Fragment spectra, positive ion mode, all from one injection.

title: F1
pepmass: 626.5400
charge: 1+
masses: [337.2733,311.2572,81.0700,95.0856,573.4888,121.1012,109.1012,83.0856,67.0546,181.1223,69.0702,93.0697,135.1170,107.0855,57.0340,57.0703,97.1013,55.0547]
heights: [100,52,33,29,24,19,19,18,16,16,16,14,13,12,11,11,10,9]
annotation: ["C21H37O3+","C19H35O3+","C6H9+","C7H11+","C37H65O4+ (2 H2O + NH3 lost)",null,"C8H13+","C6H11+","C5H7+","C11H17O2+","C5H9+","C7H9+","C10H15+","C8H11+","C3H5O+","C4H9+","C7H13+","C4H7+"]
Assignment: Ion formula probably C37H72NO6+. RT 6.6 min.

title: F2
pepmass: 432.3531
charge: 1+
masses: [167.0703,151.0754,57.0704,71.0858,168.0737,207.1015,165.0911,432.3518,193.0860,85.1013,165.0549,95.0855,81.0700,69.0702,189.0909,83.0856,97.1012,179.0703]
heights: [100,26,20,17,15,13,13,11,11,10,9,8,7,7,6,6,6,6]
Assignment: Fragments with one fitting formula: 97.1012 C7H13+, 95.0855 C7H11+, 85.1013 C6H13+, 83.0856 C6H11+, 81.0700 C6H9+, 71.0858 C5H11+, 69.0702 C5H9+, 57.0704 C4H9+. No confident formula. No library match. RT 6.6 min.

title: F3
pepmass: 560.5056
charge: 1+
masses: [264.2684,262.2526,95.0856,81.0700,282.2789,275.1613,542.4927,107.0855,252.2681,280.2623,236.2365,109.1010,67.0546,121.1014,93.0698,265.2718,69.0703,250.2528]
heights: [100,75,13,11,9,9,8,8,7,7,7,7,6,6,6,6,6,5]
annotation: ["C18H34N+","C18H32N+","C7H11+","C6H9+","C18H36NO+",null,"C36H64NO2+ (H2O lost)","C8H11+","C17H34N+","C18H34NO+","C16H30N+","C8H13+","C5H7+",null,"C7H9+",null,"C5H9+","C17H32N+"]
Assignment: Likely formula C36H65NO3 ([M+H]+, ion C36H66NO3+). RT 6.7 min.

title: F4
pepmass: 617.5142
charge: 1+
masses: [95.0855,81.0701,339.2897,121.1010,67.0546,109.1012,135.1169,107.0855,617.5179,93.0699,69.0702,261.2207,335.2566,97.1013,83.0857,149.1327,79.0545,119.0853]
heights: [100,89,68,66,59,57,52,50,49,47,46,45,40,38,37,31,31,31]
annotation: ["C7H11+","C6H9+","C21H39O3+",null,"C5H7+","C8H13+","C10H15+","C8H11+","C39H69O5+ (precursor)","C7H9+","C5H9+","C18H29O+","C21H35O3+","C7H13+","C6H11+","C11H17+","C6H7+","C9H11+"]
Assignment: Ion formula probably C39H69O5+. RT 6.7 min.

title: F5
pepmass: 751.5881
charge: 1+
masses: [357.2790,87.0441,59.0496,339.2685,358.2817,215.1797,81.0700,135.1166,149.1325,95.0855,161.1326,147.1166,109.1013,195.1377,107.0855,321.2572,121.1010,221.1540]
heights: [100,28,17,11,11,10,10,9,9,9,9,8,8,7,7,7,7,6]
annotation: ["C24H37O2+","C4H7O2+","C3H7O+","C24H35O+",null,"C16H23+","C6H9+","C10H15+","C11H17+","C7H11+","C12H17+","C11H15+","C8H13+","C12H19O2+","C8H11+","C24H33+",null,"C14H21O2+"]
Assignment: [M+H]+ of C48H78O6; a weak lead is CC(CCC(=O)O)C1CCC2C3CCC4CC(OC(=O)CCC(C)C5CCC6C7CCC8CC(O)CCC8(C)C7CC(O)C56C)CCC4(C)C3CCC12C or something close to it. RT 6.7 min.
Possible structures for C48H78O6 [M+H]+ (probability): CC(CCC(=O)O)C1CCC2C3CCC4CC(OC(=O)CCC(C)C5CCC6C7CC(O)C8CC(O)CCC8(C)C7CCC56C)CCC4(C)C3CCC12C (0.12); CC(CCC(=O)OC1CCC2(C)C(CCC3C2CC(O)C2(C)C(C(C)CCC(=O)O)CCC32)C1)C1CCC2C3CCC4CC(O)CCC4(C)C3CCC12C (0.09); CC(CCC(=O)O)C1CCC2C3CCC4CC(OC(=O)CCC(C)C5CCC6C7CCC8CC(O)CCC8(C)C7CC(O)C56C)CCC4(C)C3CCC12C (0.08); CC(CCC(=O)OC1CCC2(C)C(C1)CC(O)C1C2CCC2(C)C(C(C)CCC(=O)O)CCC12)C1CCC2C3CCC4CC(O)CCC4(C)C3CCC12C (in silico) (0.06); CC(CCC(=O)O)C1CCC2C3CCC4CC(OC(=O)CCC(C)C5CCC6C7C(O)CC8CC(O)CCC8(C)C7CCC56C)CCC4(C)C3CCC12C (0.05); other (0.60)

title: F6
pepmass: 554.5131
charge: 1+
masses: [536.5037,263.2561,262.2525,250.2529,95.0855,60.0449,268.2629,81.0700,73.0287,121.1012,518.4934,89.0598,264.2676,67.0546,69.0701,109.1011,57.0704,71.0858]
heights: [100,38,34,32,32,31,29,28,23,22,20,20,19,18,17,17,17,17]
annotation: ["C34H66NO3+ (H2O lost)",null,"C18H32N+","C17H32N+","C7H11+","C2H6NO+","C17H34NO+","C6H9+","C3H5O2+",null,"C34H64NO2+ (2 H2O lost)",null,"C18H34N+","C5H7+","C5H9+","C8H13+","C4H9+","C5H11+"]
Assignment: Likely formula C34H67NO4 ([M+H]+, ion C34H68NO4+). RT 6.7 min.

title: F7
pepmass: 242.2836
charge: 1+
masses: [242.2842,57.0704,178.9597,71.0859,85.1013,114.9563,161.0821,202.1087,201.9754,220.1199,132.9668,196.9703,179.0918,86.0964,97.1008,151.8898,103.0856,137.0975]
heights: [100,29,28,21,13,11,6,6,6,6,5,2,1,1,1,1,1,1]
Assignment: Ion formula C16H36N+; adduct and structure open. RT 6.7 min.

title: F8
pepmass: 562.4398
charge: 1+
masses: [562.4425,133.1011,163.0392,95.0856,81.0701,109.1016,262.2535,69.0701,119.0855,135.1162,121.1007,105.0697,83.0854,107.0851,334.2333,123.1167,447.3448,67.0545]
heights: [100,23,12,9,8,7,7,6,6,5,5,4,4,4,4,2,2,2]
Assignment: Fragments with one fitting formula: 135.1162 C10H15+, 133.1011 C10H13+, 123.1167 C9H15+, 119.0855 C9H11+, 109.1016 C8H13+, 107.0851 C8H11+, 105.0697 C8H9+, 95.0856 C7H11+, 83.0854 C6H11+, 81.0701 C6H9+, 69.0701 C5H9+, 67.0545 C5H7+. No confident formula. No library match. RT 6.8 min.

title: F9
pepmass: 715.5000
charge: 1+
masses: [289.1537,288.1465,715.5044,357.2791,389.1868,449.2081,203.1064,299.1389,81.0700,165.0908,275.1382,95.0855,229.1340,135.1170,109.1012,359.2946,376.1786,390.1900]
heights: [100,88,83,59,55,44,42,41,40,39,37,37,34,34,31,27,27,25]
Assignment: Fragments with one fitting formula: 135.1170 C10H15+, 109.1012 C8H13+, 95.0855 C7H11+, 81.0700 C6H9+. No confident formula. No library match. RT 6.8 min.

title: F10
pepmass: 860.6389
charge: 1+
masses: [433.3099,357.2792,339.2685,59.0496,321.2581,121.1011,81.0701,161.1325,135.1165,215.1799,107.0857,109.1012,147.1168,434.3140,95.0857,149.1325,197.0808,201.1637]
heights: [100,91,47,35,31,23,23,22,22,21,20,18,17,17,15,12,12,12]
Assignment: Fragments with one fitting formula: 161.1325 C12H17+, 149.1325 C11H17+, 147.1168 C11H15+, 135.1165 C10H15+, 109.1012 C8H13+, 107.0857 C8H11+, 95.0857 C7H11+, 81.0701 C6H9+, 59.0496 C3H7O+. No confident formula. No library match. RT 6.9 min.

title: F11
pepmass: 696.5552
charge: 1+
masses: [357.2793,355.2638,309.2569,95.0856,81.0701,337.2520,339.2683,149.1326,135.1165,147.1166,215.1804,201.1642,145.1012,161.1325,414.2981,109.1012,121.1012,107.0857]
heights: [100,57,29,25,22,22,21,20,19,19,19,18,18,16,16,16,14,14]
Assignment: Fragments with one fitting formula: 161.1325 C12H17+, 149.1326 C11H17+, 147.1166 C11H15+, 145.1012 C11H13+, 135.1165 C10H15+, 109.1012 C8H13+, 107.0857 C8H11+, 95.0856 C7H11+, 81.0701 C6H9+. Ranked ion formulas (unconfirmed): C44H74NO5+ (100% of fragment height). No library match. RT 7.0 min.

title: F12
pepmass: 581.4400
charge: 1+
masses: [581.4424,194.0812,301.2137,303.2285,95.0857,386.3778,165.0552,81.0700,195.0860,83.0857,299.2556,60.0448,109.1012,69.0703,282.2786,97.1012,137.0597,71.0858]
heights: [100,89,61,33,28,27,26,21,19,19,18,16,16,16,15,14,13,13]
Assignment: Fragments with one fitting formula: 109.1012 C8H13+, 97.1012 C7H13+, 95.0857 C7H11+, 83.0857 C6H11+, 81.0700 C6H9+, 71.0858 C5H11+, 69.0703 C5H9+, 60.0448 C2H6NO+. No confident formula. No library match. RT 7.0 min.

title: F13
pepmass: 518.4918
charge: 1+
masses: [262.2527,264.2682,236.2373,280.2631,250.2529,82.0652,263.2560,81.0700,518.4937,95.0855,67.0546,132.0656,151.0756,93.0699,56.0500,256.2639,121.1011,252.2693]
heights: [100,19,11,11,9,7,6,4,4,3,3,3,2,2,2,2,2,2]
annotation: ["C18H32N+","C18H34N+","C16H30N+","C18H34NO+","C17H32N+","C5H8N+",null,null,"C34H64NO2+ (precursor)",null,null,null,null,null,null,null,null,null]
Assignment: A weak lead: Cer 34:2;O2, C34H65NO3, [M+H-H2O]+. RT 7.0 min.

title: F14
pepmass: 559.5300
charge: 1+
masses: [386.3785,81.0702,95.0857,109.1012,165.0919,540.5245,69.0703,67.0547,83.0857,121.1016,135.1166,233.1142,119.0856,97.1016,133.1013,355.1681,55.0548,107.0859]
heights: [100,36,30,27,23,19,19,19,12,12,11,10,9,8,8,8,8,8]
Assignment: Fragments with one fitting formula: 165.0919 C10H13O2+, 135.1166 C10H15+, 133.1013 C10H13+, 119.0856 C9H11+, 109.1012 C8H13+, 107.0859 C8H11+, 97.1016 C7H13+, 95.0857 C7H11+, 83.0857 C6H11+, 81.0702 C6H9+, 69.0703 C5H9+, 67.0547 C5H7+, 55.0548 C4H7+. No confident formula. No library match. RT 7.0 min.

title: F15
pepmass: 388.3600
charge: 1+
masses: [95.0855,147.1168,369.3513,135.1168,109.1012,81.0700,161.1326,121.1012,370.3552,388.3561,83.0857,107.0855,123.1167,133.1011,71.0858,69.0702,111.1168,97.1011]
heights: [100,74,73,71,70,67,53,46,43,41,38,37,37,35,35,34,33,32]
annotation: ["C7H11+","C11H15+",null,"C10H15+","C8H13+","C6H9+","C12H17+",null,null,"C26H46NO+ (precursor)","C6H11+","C8H11+","C9H15+","C10H13+","C5H11+","C5H9+","C8H15+","C7H13+"]
Assignment: Ion formula probably C26H46NO+. RT 7.1 min.

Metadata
Organism: Homo sapiens
MS platform: Q Exactive
Clinical group: healthy
Extract: ethanol-water (9:1)
Material: feces
Method: C18 positive ESI, Q Exactive
Data set: Amerindians UrbanizationGradient
